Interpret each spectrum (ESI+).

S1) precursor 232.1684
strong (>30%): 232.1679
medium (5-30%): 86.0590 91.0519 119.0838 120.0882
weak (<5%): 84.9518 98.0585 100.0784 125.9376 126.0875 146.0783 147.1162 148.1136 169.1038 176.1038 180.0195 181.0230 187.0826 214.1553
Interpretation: Likely formula C15H21NO ([M+H]+, ion C15H22NO+). Class: Benzene and substituted derivatives. A better scan would help confirm this. (p = 0.90). RT = 221 s.
Fragment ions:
- 86.0590: C4H8NO+
- 98.0585: C5H8NO+
- 119.0838: C9H11+
- 147.1162: C11H15+
- 232.1679: C15H22NO+ precursor

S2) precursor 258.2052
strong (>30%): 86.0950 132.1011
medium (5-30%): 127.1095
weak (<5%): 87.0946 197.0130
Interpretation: Likely formula C14H27NO3 ([M+H]+, ion C14H28NO3+). Class: Carboxylic acids and derivatives. A better scan would help confirm this. (p = 0.86). RT = 223 s.
Fragment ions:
- 86.0950: C5H12N+
- 127.1095: C8H15O+
- 132.1011: C6H14NO2+

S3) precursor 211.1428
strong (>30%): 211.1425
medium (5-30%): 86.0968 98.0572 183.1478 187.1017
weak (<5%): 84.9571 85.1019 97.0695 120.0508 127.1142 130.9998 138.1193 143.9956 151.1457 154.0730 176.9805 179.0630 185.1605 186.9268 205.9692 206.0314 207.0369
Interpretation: Best ion formula, uncertain: C11H19N2O2+. RT = 223 s

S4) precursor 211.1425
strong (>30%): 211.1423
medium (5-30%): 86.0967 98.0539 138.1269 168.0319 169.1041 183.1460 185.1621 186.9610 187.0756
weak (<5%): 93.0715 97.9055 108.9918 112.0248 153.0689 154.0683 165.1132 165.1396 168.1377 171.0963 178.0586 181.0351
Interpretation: Composition C11H19N2O2+; not identified further. RT = 228 s

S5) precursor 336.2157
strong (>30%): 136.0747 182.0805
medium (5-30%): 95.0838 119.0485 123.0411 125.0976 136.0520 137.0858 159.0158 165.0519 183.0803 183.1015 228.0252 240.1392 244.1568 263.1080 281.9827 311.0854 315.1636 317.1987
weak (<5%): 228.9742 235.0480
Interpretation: Likely C10:0 N-Acyl Tyrosine, CCCCCCCCCC(=O)NC(Cc1ccc(O)cc1)C(=O)O or a close isomer (C19H29NO4, [M+H]+). A better scan would help confirm this. (p = 0.70). RT = 226 s.
Fragment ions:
- 95.0838: C7H11+
- 119.0485: C8H7O+
- 136.0747: C8H10NO+
- 165.0519: C9H9O3+
- 182.0805: C9H12NO3+
- 183.1015: C13H13N+•
Possible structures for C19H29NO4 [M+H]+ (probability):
- C10:0 N-Acyl Tyrosine, CCCCCCCCCC(=O)NC(Cc1ccc(O)cc1)C(=O)O, p=0.35
- 2-(decanoylamino)-3-hydroxy-3-phenylpropanoic acid, CCCCCCCCCC(=O)NC(C(=O)O)C(O)c1ccccc1, p=0.04
- other, p=0.61

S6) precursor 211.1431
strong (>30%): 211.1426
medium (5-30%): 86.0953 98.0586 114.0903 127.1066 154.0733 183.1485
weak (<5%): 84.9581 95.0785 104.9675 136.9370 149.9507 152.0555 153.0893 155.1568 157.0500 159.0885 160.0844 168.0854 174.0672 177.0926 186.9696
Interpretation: [M+H]+ of C11H18N2O2; a weak lead is Cyclo(proline-leucine), CC(C)CC1NC(=O)C2CCCN2C1=O or something close to it. RT = 226 s

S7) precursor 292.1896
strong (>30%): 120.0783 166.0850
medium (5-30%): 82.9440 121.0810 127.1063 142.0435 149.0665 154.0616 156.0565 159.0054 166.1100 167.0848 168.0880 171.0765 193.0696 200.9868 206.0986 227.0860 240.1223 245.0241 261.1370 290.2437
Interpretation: Composition C17H26NO3+; not identified further. A better scan would help confirm this. RT = 229 s

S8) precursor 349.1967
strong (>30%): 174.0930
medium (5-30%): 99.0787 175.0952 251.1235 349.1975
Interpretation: Tentative formulas, best first: C16H33N2O2S2+, score 0.23. RT = 228 s

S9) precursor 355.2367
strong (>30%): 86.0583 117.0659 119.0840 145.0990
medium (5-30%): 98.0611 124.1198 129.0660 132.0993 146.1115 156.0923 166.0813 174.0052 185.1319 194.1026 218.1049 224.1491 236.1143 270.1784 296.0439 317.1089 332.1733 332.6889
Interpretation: Likely formula C22H30N2O2 ([M+H]+, ion C22H31N2O2+). (p = 0.76). RT = 224 s.
Fragment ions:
- 86.0583: C4H8NO+
- 119.0840: C9H11+
- 145.0990: C11H13+
- 185.1319: C14H17+

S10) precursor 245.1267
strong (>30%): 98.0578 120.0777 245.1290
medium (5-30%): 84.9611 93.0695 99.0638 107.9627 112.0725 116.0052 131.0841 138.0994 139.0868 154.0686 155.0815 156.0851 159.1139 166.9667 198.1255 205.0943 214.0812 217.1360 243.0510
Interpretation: Small ions: 131.0841 C10H11+, 93.0695 C7H9+. RT = 231 s

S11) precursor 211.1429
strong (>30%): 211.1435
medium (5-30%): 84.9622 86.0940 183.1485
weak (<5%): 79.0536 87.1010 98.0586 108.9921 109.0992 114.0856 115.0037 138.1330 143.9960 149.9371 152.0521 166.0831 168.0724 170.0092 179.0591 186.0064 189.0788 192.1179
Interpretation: Composition C11H19N2O2+; not identified further. RT = 221 s

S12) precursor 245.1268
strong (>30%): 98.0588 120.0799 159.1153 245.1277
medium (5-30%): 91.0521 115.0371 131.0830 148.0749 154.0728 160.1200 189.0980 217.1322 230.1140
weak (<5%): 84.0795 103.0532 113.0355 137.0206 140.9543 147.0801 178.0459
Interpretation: Likely formula C14H16N2O2 ([M+H]+, ion C14H17N2O2+). (p = 0.86). RT = 230 s.
Fragment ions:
- 84.0795: C5H10N+
- 98.0588: C5H8NO+
- 103.0532: C8H7+
- 147.0801: C10H11O+
- 148.0749: C9H10NO+
- 154.0728: C7H10N2O2+•
- 159.1153: C12H15+
- 217.1322: C13H17N2O+
- 245.1277: C14H17N2O2+ precursor
Possible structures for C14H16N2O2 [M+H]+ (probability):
- cyclo(L-Phe-D-Pro), O=C1NC(Cc2ccccc2)C(=O)N2CCCC12, p=0.11
- other, p=0.89

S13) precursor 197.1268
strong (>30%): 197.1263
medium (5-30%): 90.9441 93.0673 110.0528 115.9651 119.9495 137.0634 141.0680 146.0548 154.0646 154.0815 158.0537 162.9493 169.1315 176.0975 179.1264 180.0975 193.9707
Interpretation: Best ion formula, uncertain: C10H17N2O2+. A better scan would help confirm this. RT = 222 s

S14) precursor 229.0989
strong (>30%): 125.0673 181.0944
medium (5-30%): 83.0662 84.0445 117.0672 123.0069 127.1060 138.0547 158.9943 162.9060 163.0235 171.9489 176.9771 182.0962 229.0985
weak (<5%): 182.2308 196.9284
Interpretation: Best ion formula, uncertain: C10H17N2O2S+. The call may need more than this one scan. (p = 0.82). RT = 232 s.
Fragment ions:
- 84.0445: C4H6NO+
- 138.0547: C7H8NO2+
- 181.0944: C9H13N2O2+
- 229.0985: C10H17N2O2S+ precursor

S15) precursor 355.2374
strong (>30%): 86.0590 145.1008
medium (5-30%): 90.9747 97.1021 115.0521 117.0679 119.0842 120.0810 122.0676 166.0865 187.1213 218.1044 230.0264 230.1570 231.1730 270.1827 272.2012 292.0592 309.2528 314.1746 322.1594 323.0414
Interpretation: Best ion formula, uncertain: C22H31N2O2+. (p = 0.68). RT = 227 s.
Fragment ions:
- 86.0590: C4H8NO+
- 115.0521: C9H7+
- 117.0679: C9H9+
- 119.0842: C9H11+
- 145.1008: C11H13+
- 187.1213: C12H15N2+
- 231.1730: C16H23O+
- 270.1827: C18H24NO+

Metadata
Organism listed for the study: Homo sapiens
MS platform: maXis
Preparation in this study: Culture supernatant cleaned by Oasis HLB SPE (wash 5% methanol, elute 100% methanol); reverse phase C18 LC-MS, positive ESI, maXis Impact HD.
Strain: Megasphaera sp. DNF00912
Setting: anaerobic
Material: culture supernatant
Extract: SPE, 100% methanol elution
Method: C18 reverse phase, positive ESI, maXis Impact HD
Medium: tryptic soy broth
Study: HMP cultures full set
MassIVE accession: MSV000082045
